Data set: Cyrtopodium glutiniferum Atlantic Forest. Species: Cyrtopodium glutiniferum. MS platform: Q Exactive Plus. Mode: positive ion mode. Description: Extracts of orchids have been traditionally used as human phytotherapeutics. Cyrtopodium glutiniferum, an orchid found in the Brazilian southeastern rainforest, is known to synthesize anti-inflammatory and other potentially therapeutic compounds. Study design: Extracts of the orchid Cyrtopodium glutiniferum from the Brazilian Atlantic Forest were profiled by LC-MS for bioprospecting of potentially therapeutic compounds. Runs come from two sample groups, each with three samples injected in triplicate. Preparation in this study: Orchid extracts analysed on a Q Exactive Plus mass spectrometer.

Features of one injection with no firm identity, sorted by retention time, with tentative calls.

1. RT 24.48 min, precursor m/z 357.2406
[357.2405]=10000 (C18H38KO4+ precursor)
[341.2698]=2795
[323.2609]=510
[264.9214]=282
[254.2488]=313
[238.0120]=348
[232.8384]=328
[211.2053]=1182
[131.0707]=5093 (C6H11O3+)
[113.0603]=3623 (C6H9O2+)
[109.1016]=1165 (C8H13+)
[95.0863]=1569 (C7H11+)
[95.0498]=527 (C6H7O+)
[85.0655]=2712 (C5H9O+)
[83.0858]=319 (C6H11+)
[81.0706]=1165 (C6H9+)
[69.0706]=375 (C5H9+)
[67.0551]=5791 (C5H7+)
[55.0551]=262 (C4H7+)
[M+K]+ of C18H38O4; probably Triethylene Glycol Monododecyl Ether, CCCCCCCCCCCCOCCOCCOCCO or a near isomer. Class: Organooxygen compounds. Another ion of the same compound would help confirm this. Estimated probability 0.71.

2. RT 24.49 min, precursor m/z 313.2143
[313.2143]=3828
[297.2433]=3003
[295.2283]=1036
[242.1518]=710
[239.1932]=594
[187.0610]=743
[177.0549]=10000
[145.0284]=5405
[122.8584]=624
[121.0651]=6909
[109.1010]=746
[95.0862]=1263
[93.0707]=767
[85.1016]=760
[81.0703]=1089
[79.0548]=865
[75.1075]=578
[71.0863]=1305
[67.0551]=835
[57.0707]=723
Ion formula C16H34KO3+; adduct and structure open. Another ion of the same compound would help confirm this.

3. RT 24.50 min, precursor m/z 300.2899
[300.2905]=4668 (C18H38NO2+ precursor)
[283.2618]=710
[283.1754]=469
[164.9206]=912
[95.0863]=615 (C7H11+)
[89.0602]=417
[85.1019]=526 (C6H13+)
[71.0863]=812 (C5H11+)
[62.0609]=10000 (C2H8NO+)
[57.0708]=1085 (C4H9+)
[M+H]+ of C18H37NO2; probably Palmitoylethanolamide, CCCCCCCCCCCCCCCC(=O)NCCO or a near isomer. Class: Organonitrogen compounds. Estimated probability 0.86.
Possible structures for C18H37NO2 [M+H]+ (probability): Palmitoylethanolamide, CCCCCCCCCCCCCCCC(=O)NCCO 0.86 | something else 0.14

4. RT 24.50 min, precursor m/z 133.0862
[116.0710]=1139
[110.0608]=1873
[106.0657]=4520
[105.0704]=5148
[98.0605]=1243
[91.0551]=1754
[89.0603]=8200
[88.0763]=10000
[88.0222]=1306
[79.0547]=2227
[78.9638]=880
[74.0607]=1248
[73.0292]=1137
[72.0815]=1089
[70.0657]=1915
Precursor loses 3 H2O to 79.0547. Fragments with one fitting formula: 89.0603 C4H9O2+, 88.0763 C4H10NO+, 74.0607 C3H8NO+, 72.0815 C4H10N+, 70.0657 C4H8N+. Commonly read as 89.0603 (polyethylene glycol unit), 70.0657 (proline immonium), though other structures fit.

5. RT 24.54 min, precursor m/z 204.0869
[204.0863]=2585 (C8H14NO5+ precursor)
[187.0871]=1393
[186.0761]=425 (C8H12NO4+)
[162.0761]=1149 (C6H12NO4+)
[149.0236]=10000
[144.0658]=1396 (C6H10NO3+)
[138.0558]=401 (C7H8NO2+)
[127.0394]=2101 (C6H7O3+)
[126.0556]=2261 (C6H8NO2+)
[121.0286]=517 (C7H5O2+)
[114.0559]=545 (C5H8NO2+)
[109.0290]=2576 (C6H5O2+)
[108.0449]=420 (C6H6NO+)
[99.0446]=1050 (C5H7O2+)
[98.0607]=435 (C5H8NO+)
[97.0291]=5854 (C5H5O2+)
[96.0449]=510 (C5H6NO+)
[85.0291]=4360 (C4H5O2+)
[84.0450]=1919 (C4H6NO+)
[81.0341]=1573 (C5H5O+)
[72.0449]=415 (C3H6NO+)
[71.0496]=402 (C4H7O+)
[69.0343]=2372 (C4H5O+)
[61.0293]=444 (C2H5O2+)
[60.0452]=536 (C2H6NO+)
[57.0707]=1783 (C4H9+)
Ion formula C8H14NO5+; adduct and structure open. Estimated probability 0.99.

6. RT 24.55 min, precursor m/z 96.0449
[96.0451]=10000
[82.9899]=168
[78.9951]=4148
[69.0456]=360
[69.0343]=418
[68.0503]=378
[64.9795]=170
Precursor loses HCN to 69.0343. Fragments with one fitting formula: 69.0343 C4H5O+, 68.0503 C4H6N+.

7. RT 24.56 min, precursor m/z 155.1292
[155.1294]=10000 (C7H15N4+ precursor)
[142.0506]=173
[138.0911]=281
[138.0559]=1090
[137.0711]=1061
[130.0629]=186
[128.0711]=189
[115.0951]=186
[114.9618]=1300
[114.0919]=3296
[114.0554]=698
[112.0875]=4150 (C5H10N3+)
[110.0604]=833
[109.0768]=936 (C6H9N2+)
[98.9849]=1279
[96.0450]=274
[95.0611]=895 (C5H7N2+)
[86.0604]=249
[85.0767]=2698 (C4H9N2+)
[84.0813]=199 (C5H10N+)
[83.0498]=243
[82.0657]=296 (C5H8N+)
[73.0767]=530 (C3H9N2+)
[67.0550]=171 (C5H7+)
[58.0660]=2037 (C3H8N+)
Ion C7H15N4+, likely [M+H]+ of C7H14N4; structure open. Estimated probability 0.77.

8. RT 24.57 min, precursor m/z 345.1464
[345.1442]=2822 (C18H26KO4+ precursor)
[309.0462]=522
[305.2093]=825
[253.8793]=493
[215.2216]=470
[197.1539]=457 (C12H21O2+)
[121.1432]=459
[120.0976]=445
[107.0497]=10000 (C7H7O+)
[105.9385]=489
[95.0856]=624 (C7H11+)
[90.9773]=4233
[72.8760]=421
Ion C18H26KO4+, likely [M+K]+ of C18H26O4; structure open. Another ion of the same compound would help confirm this. Estimated probability 0.76.

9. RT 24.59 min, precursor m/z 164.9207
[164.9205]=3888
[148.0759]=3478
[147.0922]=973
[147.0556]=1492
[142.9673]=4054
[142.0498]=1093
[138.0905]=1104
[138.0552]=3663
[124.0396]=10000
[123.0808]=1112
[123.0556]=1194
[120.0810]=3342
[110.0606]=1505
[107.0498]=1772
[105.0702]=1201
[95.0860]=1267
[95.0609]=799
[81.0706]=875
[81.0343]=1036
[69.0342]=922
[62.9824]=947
Unknown.

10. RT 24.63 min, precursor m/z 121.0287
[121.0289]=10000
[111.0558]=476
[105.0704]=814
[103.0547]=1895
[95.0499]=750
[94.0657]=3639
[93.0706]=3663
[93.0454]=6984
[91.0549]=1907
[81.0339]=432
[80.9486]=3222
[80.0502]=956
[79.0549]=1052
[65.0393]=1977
Ion formula C7H5O2+; adduct and structure open.

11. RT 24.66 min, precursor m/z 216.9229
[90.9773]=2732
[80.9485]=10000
Probably not a sample metabolite as such: salt cluster ion, C2H2O4ClNa4+. Estimated probability 0.97.

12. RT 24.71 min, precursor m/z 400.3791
[400.3792]=6621 (C24H50NO3+ precursor)
[312.2983]=2236
[311.2951]=10000 (C20H39O2+)
[95.0863]=458 (C7H11+)
[80.9486]=460
[73.0292]=546 (C3H5O2+)
[71.0863]=740 (C5H11+)
[57.0708]=878 (C4H9+)
Ion C24H50NO3+, likely [M]+ of C24H50NO3; structure open. Estimated probability 0.80.
Possible structures for C24H50NO3 [M]+ (probability): 2-hydroxyethyl-dimethyl-(2-octadecanoyloxyethyl)azanium, CCCCCCCCCCCCCCCCCC(=O)OCC[N+](C)(C)CCO 0.49 | something else 0.51

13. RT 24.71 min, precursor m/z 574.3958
[574.3957]=7671 (C30H56NO9+ precursor)
[529.3739]=1195
[403.2329]=887
[247.2052]=668
[165.0912]=858 (C10H13O2+)
[147.0806]=803 (C10H11O+)
[133.0861]=1019 (C6H13O3+)
[121.0654]=2284 (C8H9O+)
[93.0704]=870 (C7H9+)
[89.0603]=2612 (C4H9O2+)
[85.1019]=1755 (C6H13+)
[73.0292]=10000 (C3H5O2+)
[71.0863]=3015 (C5H11+)
[57.0708]=1102 (C4H9+)
[M+NH4]+ of C30H52O9; a weak lead is CCCCCCCCCc1ccc(OCCOCCOCCOCCOCCOCCOCCC(=O)O)cc1 or something close to it. Estimated probability 0.52.
Possible structures for C30H52O9 [M+NH4]+ (probability): CCCCCCCCCc1ccc(OCCOCCOCCOCCOCCOCCOCCC(=O)O)cc1 0.21 | CCCCCCCCCc1ccc(OCCOCCOCCOCCOCCOCCOCCOC=O)cc1 (in silico) 0.05 | something else 0.74

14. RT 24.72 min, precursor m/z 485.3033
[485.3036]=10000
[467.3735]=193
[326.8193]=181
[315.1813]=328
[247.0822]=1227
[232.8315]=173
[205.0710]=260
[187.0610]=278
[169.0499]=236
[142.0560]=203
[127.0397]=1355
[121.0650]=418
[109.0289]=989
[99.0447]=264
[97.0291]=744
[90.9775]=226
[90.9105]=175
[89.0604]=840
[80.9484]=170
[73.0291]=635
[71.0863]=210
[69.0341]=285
Fragments with one fitting formula: 127.0397 C6H7O3+, 121.0650 C8H9O+, 109.0289 C6H5O2+, 99.0447 C5H7O2+, 97.0291 C5H5O2+, 89.0604 C4H9O2+, 73.0291 C3H5O2+, 71.0863 C5H11+, 69.0341 C4H5O+. Commonly read as 89.0604 (polyethylene glycol unit), though other structures fit.

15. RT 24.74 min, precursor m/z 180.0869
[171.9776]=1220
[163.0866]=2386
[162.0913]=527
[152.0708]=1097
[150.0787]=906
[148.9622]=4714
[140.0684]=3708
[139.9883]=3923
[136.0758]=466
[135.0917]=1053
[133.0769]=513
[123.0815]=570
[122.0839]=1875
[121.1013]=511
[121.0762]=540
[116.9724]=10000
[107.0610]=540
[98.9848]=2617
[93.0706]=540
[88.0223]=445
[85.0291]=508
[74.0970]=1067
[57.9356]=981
Ion C6H14NO5+, likely [M+H]+ of C6H13NO5; structure open. Some main peaks are unassigned, so the spectrum may be mixed.

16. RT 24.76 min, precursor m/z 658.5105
[658.5114]=3743 (C33H72NO11+ precursor)
[460.2859]=1229
[459.2805]=5151 (C20H43O11+)
[177.1128]=959 (C8H17O4+)
[133.0864]=4119 (C6H13O3+)
[107.0708]=735 (C4H11O3+)
[90.0636]=424
[89.0604]=10000 (C4H9O2+)
[87.0447]=771 (C4H7O2+)
Ion C33H72NO11+, likely [M+NH4]+ of C33H68O11; structure open. Class: Organooxygen compounds. Estimated probability 0.77.
Possible structures for C33H68O11 [M+NH4]+ (probability): C13-Alcohol-10-ethoxylate, CCCCCCCCCCCCCOCCOCCOCCOCCOCCOCCOCCOCCOCCOCCO 0.23 | CCCCCCCCCCCC(C)OCCOCCOCCOCCOCCOCCOCCOCCOCCOCCO 0.20 | CC(C)CCCCCCCCCCOCCOCCOCCOCCOCCOCCOCCOCCOCCOCCO 0.05 | something else 0.52
